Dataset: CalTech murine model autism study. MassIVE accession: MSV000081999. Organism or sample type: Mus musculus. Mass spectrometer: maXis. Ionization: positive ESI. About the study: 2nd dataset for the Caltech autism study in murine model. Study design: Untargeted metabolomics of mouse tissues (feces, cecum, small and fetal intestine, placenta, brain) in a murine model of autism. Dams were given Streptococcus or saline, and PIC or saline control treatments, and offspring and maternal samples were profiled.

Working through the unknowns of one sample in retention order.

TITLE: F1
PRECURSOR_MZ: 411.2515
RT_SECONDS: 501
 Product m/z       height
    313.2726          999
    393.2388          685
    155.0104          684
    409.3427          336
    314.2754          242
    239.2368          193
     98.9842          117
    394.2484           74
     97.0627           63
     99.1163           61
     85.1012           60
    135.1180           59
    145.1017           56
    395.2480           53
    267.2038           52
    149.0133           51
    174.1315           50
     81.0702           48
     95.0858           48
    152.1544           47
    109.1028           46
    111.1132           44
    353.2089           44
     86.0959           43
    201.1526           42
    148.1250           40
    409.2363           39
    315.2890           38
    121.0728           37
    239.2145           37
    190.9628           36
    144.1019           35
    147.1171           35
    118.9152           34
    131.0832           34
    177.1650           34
Likely the lipid LPA 16:0 (C19H39O7P, [M+H]+).
Peak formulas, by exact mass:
- 81.0702 C6H9+
- 85.1012 C6H13+
- 95.0858 C7H11+
- 98.9842 H4O4P+
- 99.1163 C7H15+
- 145.1017 C11H13+
- 155.0104 C3H8O5P+
- 239.2368 C16H31O+
- 313.2726 C19H37O3+
- 353.2089 C16H34O6P+
- 393.2388 C19H38O6P+

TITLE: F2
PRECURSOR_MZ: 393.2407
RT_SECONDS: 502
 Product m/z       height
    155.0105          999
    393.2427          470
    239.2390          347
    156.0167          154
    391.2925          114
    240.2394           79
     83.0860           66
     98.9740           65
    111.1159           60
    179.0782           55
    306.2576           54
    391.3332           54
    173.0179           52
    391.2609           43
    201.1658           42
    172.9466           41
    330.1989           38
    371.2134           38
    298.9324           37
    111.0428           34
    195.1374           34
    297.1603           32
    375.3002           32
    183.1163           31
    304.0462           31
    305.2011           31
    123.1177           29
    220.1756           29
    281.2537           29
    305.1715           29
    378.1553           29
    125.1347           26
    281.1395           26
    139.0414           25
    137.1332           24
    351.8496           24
Ion formula probably C19H38O6P+. This scan alone may not settle the call.
Peak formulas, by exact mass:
- 83.0860 C6H11+
- 111.1159 C8H15+
- 155.0105 C3H8O5P+
- 393.2427 C19H38O6P+ precursor
Possible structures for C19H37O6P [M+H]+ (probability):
- CPA(16:0/0:0), CCCCCCCCCCCCCCCC(=O)OCC1COP(=O)(O)O1 32%
- not listed 68%

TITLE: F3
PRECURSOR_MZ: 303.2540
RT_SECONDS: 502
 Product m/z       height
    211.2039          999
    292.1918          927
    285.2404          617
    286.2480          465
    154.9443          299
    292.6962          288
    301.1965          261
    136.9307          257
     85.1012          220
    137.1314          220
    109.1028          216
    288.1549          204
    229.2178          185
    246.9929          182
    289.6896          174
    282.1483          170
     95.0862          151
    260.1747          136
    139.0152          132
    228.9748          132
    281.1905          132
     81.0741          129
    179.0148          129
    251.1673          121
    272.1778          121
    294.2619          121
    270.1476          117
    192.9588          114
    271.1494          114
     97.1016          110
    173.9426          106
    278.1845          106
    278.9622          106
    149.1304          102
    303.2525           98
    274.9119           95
The ion is C17H35O4+. This scan alone may not settle the call. Much of the strong signal is not assigned to this ion.
